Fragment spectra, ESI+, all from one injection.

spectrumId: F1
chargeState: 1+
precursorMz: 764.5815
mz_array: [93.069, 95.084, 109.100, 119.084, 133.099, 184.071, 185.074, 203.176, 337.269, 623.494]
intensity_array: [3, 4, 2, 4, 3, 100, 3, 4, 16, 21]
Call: Ion formula probably C41H83NO9P+. A better scan would help confirm this. Retention 51.7 min.

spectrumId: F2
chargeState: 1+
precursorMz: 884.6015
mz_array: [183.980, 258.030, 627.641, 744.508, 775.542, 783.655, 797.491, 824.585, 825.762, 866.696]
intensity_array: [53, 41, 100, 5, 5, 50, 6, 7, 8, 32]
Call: Ion formula probably C48H87NO11P+. A better scan would help confirm this. Retention 51.8 min.
Peak assignments: 627.641 = C44H83O+

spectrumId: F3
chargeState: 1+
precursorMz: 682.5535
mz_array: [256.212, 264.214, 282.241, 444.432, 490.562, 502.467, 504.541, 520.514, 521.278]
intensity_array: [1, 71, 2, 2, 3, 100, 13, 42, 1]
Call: Likely inorganic or metal-containing ion. A better scan would help confirm this. Retention 52.5 min.

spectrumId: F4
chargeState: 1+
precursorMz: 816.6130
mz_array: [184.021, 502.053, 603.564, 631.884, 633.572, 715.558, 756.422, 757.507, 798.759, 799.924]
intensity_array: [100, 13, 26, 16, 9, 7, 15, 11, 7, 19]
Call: Ion formula probably C45H87NO9P+. A better scan would help confirm this. Retention 53.0 min.

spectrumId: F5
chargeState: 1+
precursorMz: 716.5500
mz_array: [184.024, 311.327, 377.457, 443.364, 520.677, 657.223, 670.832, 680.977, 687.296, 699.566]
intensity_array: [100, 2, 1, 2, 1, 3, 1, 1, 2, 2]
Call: Ion formula probably C38H78NNaO7P+. The selected precursor is its M+2 isotope peak. Retention 53.0 min.

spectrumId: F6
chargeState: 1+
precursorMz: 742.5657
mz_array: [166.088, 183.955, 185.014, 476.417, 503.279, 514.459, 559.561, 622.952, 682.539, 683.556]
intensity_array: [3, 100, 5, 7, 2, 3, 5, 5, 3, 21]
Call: Ion formula probably C40H80NNaO7P+. The selected precursor is its M+2 isotope peak. Retention 53.3 min.

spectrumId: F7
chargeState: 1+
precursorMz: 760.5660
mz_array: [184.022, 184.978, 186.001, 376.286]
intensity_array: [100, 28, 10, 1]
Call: Ion formula probably C42H81NO8P+. The selected precursor is its M+2 isotope peak. Retention 54.0 min.

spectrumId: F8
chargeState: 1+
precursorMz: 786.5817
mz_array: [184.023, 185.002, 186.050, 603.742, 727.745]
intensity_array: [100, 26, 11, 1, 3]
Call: Ion formula probably C44H83NO8P+. The selected precursor is its M+2 isotope peak. Retention 54.9 min.

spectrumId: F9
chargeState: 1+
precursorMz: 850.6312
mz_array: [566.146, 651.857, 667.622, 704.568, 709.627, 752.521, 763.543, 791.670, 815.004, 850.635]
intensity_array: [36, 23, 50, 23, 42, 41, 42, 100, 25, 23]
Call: Ion formula probably C49H89NO8P+. A better scan would help confirm this. Retention 54.9 min.

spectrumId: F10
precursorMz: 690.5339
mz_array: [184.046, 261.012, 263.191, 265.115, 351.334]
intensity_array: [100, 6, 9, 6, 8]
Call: Ion formula probably C38H75NO7P+. The selected precursor is its M+2 isotope peak. Retention 55.0 min.

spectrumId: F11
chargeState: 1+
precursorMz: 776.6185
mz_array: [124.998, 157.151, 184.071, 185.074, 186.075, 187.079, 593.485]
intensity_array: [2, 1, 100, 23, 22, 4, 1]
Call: Ion formula probably C43H87NO8P+. A better scan would help confirm this. Retention 55.0 min.

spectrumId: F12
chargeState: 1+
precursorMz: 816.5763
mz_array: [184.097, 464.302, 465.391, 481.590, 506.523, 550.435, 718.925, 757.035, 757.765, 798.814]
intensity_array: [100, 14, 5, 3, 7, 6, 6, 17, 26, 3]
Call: Tentatively the lipid PC 36:3;O2 (C44H82NO10P, [M+H]+). A better scan would help confirm this. Retention 55.0 min.
Peak assignments: 184.097 = C9H14NO3+; 464.302 = C26H42NO6+

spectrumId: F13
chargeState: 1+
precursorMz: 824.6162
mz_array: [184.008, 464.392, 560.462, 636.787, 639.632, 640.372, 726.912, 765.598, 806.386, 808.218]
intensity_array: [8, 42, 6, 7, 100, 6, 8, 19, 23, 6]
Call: Ion formula probably C47H87NO8P+. A better scan would help confirm this. Retention 55.1 min.

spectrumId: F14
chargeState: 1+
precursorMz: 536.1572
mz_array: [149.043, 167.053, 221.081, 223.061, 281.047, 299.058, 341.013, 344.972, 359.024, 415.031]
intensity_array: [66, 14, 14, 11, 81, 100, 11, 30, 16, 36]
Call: Likely siloxane background ion. Retention 55.6 min.

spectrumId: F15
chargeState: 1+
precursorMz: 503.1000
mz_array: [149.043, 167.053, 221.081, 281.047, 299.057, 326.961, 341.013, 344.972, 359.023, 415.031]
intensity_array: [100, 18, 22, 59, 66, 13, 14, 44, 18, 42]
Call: Likely siloxane background ion. Retention 55.7 min.

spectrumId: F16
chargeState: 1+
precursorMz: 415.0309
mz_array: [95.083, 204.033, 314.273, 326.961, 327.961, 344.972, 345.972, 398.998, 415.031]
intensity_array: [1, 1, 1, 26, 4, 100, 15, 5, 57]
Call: Likely inorganic or metal-containing ion. Retention 55.7 min.

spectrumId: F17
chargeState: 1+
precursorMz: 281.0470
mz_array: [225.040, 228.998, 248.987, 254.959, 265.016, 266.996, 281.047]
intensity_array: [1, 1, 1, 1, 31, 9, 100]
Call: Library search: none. Ranked ion formulas (unconfirmed): C16H10ClN2O+ 0.17. Retention 55.7 min.

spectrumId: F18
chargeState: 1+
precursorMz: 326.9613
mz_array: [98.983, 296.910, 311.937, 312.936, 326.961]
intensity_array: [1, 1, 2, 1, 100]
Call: Likely inorganic or metal-containing ion. Retention 55.8 min.

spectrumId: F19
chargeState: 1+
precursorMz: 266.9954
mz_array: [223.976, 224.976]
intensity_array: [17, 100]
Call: Likely inorganic or metal-containing ion. A better scan would help confirm this. Retention 55.8 min.

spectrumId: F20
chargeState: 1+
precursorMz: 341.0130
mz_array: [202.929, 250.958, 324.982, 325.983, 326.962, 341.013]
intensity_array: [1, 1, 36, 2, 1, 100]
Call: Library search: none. Ranked ion formulas (unconfirmed): C7H10N4O10P+ 0.14. Retention 55.9 min.

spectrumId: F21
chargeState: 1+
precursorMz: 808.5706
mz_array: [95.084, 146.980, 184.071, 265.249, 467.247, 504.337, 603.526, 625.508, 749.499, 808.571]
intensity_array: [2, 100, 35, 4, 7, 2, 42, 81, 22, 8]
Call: Ion formula probably C42H83NO11P+. This spectrum alone may not be enough to confirm it. Retention 56.3 min.
Ranked candidates for C42H82NO11P [M+H]+: CCCCCCCCCCCCCCCC(=O)OCC(COP(=O)([O-])OCC[N+](C)(C)C)OC(=O)CCCCCCCC1OOC(CCCCCCCC)O1, p=0.18; something else, p=0.82
Peak assignments: 146.980 = C3HNO6+•; 749.499 = C39H74O11P+ (loss of C3H9N); 808.571 = C42H83NO11P+ precursor

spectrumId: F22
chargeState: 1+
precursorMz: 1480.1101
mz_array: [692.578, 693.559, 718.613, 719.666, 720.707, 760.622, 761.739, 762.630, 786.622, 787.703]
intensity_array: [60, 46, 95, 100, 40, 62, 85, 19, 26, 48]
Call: Ion formula probably C84H157N2O14P2+. Another ion of the same compound would help confirm this. Some main peaks are unassigned, so the spectrum may be mixed. Retention 56.6 min.

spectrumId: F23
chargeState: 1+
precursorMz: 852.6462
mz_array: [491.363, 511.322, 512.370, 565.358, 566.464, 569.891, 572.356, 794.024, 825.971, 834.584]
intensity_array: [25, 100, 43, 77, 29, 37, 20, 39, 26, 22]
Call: Ion formula probably C49H91NO8P+. A better scan would help confirm this. Retention 56.9 min.

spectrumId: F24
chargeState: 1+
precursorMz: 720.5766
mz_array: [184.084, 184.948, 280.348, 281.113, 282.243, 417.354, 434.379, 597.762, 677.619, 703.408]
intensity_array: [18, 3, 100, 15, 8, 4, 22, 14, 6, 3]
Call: Ion formula probably C43H78NO7+. A better scan would help confirm this. Some main peaks are unassigned, so the spectrum may be mixed. Retention 57.2 min.

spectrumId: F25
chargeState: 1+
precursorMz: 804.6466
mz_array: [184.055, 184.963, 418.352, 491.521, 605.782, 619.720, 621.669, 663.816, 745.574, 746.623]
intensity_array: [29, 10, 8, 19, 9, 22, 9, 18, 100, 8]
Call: Composition C45H91NO8P+; not identified further. Likely class: Glycerophospholipids. A better scan would help confirm this. Retention 57.7 min.
Peak assignments: 418.352 = C23H48NO5+; 491.521 = C34H67O+; 745.574 = C42H82O8P+ (loss of C3H9N)

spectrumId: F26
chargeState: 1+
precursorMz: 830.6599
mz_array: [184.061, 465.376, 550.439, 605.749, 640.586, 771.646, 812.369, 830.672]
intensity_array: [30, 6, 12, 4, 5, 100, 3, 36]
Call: Tentatively the lipid PC 39:1 (C47H92NO8P, [M+H]+). A better scan would help confirm this. Retention 58.3 min.
Peak assignments: 184.061 = C8H10NO4+; 640.586 = C39H78NO5+ (loss of C8H15O3P); 830.672 = C47H93NO8P+ precursor

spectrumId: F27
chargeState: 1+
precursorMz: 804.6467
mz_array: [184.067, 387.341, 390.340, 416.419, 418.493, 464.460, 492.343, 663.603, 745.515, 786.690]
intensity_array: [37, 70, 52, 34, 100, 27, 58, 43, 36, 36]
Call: Ion formula probably C45H91NO8P+. A better scan would help confirm this. Retention 58.8 min.

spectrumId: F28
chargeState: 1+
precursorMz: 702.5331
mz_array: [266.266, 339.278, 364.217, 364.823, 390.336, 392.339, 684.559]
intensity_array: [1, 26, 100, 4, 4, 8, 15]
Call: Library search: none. Ranked ion formulas (unconfirmed): C42H72NO7+ 0.13. Retention 58.9 min.

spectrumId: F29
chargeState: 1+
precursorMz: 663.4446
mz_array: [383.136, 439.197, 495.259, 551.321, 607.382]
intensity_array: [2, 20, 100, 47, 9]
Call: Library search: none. Ranked ion formulas (unconfirmed): C38H63O9+ 0.20. Retention 58.9 min.

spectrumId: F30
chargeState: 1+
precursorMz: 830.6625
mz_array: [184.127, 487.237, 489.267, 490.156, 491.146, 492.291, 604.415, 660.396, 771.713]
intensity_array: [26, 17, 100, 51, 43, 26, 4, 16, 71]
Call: Ion formula probably C47H93NO8P+. Retention 59.4 min.

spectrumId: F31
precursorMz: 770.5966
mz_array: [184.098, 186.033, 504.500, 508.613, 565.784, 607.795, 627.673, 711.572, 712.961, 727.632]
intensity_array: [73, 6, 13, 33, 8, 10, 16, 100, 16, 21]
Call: Ion formula probably C44H83NO7P+. The selected precursor is its M+2 isotope peak. Retention 59.5 min.

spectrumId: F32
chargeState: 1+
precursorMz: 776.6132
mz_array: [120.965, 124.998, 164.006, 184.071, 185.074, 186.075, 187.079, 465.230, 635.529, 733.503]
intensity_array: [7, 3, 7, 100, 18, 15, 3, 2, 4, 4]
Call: Ion formula probably C43H87NO8P+. A better scan would help confirm this. Retention 59.7 min.

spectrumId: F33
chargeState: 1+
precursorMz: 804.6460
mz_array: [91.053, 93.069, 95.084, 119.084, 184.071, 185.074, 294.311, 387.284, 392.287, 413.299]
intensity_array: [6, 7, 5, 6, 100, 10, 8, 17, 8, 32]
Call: Ion formula probably C45H91NO8P+. A better scan would help confirm this. Retention 59.8 min.

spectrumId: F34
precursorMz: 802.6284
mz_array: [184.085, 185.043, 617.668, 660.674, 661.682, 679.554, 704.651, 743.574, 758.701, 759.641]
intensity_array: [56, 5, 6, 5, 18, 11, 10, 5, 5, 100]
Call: Ion formula probably C45H89NO8P+. A better scan would help confirm this. Some main peaks are unassigned, so the spectrum may be mixed. Retention 59.9 min.

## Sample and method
Organism: Homo sapiens
Acquired on: LTQ Orbitrap Velos
Method: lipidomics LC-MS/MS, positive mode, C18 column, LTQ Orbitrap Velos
Material: cultured lung cells, lipid extract
Treatment: pandemic H1N1 influenza virus (Cal04)
Extract: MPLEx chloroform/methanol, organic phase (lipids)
Strain: Calu-3
Time: 7 h
Dataset: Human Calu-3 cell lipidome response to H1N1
